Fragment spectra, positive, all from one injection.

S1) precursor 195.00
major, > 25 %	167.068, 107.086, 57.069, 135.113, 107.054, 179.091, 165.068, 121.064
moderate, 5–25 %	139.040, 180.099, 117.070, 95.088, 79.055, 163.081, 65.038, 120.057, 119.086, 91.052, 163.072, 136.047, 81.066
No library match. Formula: undetermined. RT = 696 s

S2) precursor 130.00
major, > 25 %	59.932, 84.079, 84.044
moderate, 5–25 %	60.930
Likely inorganic or metal-containing ion. A better scan would help confirm this. Confidence 0.78. RT = 696 s

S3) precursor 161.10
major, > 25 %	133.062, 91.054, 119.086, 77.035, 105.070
Likely inorganic or metal-containing ion. A better scan would help confirm this. Confidence 0.78. RT = 695 s

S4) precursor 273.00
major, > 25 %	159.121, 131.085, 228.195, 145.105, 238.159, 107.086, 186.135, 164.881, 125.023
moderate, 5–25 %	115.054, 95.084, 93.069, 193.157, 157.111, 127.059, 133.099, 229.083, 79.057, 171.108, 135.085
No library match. Formula: undetermined. RT = 697 s

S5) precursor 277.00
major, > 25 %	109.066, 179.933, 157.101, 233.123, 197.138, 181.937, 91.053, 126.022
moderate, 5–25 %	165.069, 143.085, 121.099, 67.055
Likely inorganic or metal-containing ion. A better scan would help confirm this. Confidence 0.78. RT = 696 s

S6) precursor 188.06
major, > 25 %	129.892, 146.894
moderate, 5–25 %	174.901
Likely inorganic or metal-containing ion. Confidence 0.80. RT = 697 s

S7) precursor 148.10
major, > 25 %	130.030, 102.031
Likely inorganic or metal-containing ion. A better scan would help confirm this. Confidence 0.78. RT = 698 s

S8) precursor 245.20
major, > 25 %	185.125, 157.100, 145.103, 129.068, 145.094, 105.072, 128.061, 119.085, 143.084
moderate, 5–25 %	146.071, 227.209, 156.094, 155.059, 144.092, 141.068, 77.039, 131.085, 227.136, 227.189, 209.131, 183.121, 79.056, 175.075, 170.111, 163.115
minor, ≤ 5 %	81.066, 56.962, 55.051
Likely inorganic or metal-containing ion. A better scan would help confirm this. Confidence 0.78. RT = 696 s

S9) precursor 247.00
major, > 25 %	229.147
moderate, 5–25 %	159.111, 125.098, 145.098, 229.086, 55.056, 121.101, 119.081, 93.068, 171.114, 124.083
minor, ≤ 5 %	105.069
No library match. Formula: undetermined. RT = 696 s

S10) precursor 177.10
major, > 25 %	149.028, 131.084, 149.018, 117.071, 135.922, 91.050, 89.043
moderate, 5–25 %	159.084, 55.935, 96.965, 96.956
Likely inorganic or metal-containing ion. A better scan would help confirm this. Confidence 0.78. RT = 696 s

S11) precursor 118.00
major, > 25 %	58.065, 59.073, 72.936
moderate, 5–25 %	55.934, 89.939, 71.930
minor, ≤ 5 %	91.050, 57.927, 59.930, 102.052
Likely inorganic or metal-containing ion. A better scan would help confirm this. Confidence 0.78. RT = 696 s

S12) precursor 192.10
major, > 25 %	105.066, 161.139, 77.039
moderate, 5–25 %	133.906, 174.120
Likely inorganic or metal-containing ion. A better scan would help confirm this. Confidence 0.78. RT = 698 s

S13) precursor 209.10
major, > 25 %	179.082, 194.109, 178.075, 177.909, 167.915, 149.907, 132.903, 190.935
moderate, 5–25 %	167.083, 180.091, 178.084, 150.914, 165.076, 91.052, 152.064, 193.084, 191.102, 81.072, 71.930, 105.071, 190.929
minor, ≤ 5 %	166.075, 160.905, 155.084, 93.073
Likely inorganic or metal-containing ion. A better scan would help confirm this. Confidence 0.78. RT = 696 s

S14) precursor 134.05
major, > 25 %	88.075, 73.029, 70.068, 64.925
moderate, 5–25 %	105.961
Likely inorganic or metal-containing ion. A better scan would help confirm this. Confidence 0.78. RT = 697 s

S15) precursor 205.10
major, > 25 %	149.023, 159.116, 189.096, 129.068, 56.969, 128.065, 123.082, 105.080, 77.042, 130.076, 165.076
Likely inorganic or metal-containing ion. A better scan would help confirm this. Confidence 0.78. RT = 696 s

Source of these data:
Organism: Mus musculus
Instrument: ABI Sciex 5600 TripleTOF
Sample: treatment: none (chow diet); material: serum; genotype: Ahr heterozygous (Ahr+/-); chromatography: Reversed phase; ACQUITY UPLC BEH C18 (100 x 2.1mm,1.7um)
Dataset: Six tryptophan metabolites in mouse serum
